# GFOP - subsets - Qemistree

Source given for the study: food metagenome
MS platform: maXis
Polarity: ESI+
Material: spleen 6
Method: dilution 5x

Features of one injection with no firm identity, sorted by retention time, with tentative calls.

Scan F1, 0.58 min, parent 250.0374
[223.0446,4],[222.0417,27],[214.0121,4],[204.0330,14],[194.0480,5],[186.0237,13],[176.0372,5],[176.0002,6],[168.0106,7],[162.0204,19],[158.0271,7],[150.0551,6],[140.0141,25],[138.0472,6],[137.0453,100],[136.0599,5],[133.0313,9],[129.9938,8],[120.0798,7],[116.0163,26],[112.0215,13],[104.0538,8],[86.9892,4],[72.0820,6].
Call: Neutral losses: CO to 222.0417, CH2O2 to 204.0330. Ranked ion formulas (unconfirmed): C8H12NO6S+, score 0.89. If right, neutral C8H11NO6S, [M+H]+. Assuming C8H12NO6S+: main product ions: 222.0417 C7H12NO5S+, 204.0330 C7H10NO4S+, 194.0480 C6H12NO4S+, 176.0372 C6H10NO3S+, 176.0002 C5H6NO4S+, 168.0106 C7H6NO2S+, 162.0204 C5H8NO3S+, 158.0271 C6H8NO2S+, 150.0551 C8H8NO2+, 137.0453 C4H9O5+, 136.0599 C4H10NO4+, 133.0313 C5H9O2S+, 120.0798 C8H10N+, 116.0163 C4H6NOS+, 112.0215 C5H6NS+, 104.0538 C4H10NS+, 86.9892 C3H3OS+, 72.0820 C4H10N+.

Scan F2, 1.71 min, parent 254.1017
[165.0528,7] C9H9O3+ (C3H7NO2 lost),[147.0438,5] C9H7O2+ (C3H9NO3 lost),[137.0771,7],[136.0755,100] C8H10NO+ (C4H6O4 lost),[123.0435,12] C7H7O2+ (C5H9NO3 lost),[119.0491,20] C8H7O+ (C4H9NO4 lost),[95.0498,3],[91.0544,9] C7H7+ (C5H9NO5 lost).
Call: Tentatively N-Lactoyl-tyrosine (N-Lac-Tyr), CC(O)C(=O)NC(Cc1ccc(O)cc1)C(=O)O (C12H15NO5, [M+H]+). Likely class: Carboxylic acids and derivatives.
Chance of each structure for C12H15NO5 [M+H]+: N-Lactoyl-tyrosine (N-Lac-Tyr), CC(O)C(=O)NC(Cc1ccc(O)cc1)C(=O)O 0.67; something else 0.33

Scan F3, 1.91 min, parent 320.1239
[243.0760,7] C13H11N2O3+ (C2H7NO2 lost),[205.1003,8],[189.0711,19],[188.0704,100] C11H10NO2+ (C4H8N2O3 lost),[172.1037,6],[171.0955,39],[171.0614,5],[170.0598,6] C11H8NO+ (C4H10N2O4 lost),[159.0922,26] C10H11N2+ (C5H7NO5 lost),[158.0846,6],[146.0594,44] C9H8NO+ (C6H10N2O4 lost),[144.0762,9] C5H10N3O2+ (C10H8O3 lost),[143.0447,9] C5H7N2O3+ (C10H11NO2 lost),[132.0795,7] C9H10N+ (C6H8N2O5 lost),[130.0650,18] C9H8N+ (C6H10N2O5 lost).
Call: Tentatively aspartyltryptophan, NC(CC(=O)O)C(=O)NC(Cc1c[nH]c2ccccc12)C(=O)O or a related isomer (C15H17N3O5, [M+H]+). Likely class: Carboxylic acids and derivatives.
Chance of each structure for C15H17N3O5 [M+H]+: aspartyltryptophan, NC(CC(=O)O)C(=O)NC(Cc1c[nH]c2ccccc12)C(=O)O 0.18; something else 0.82
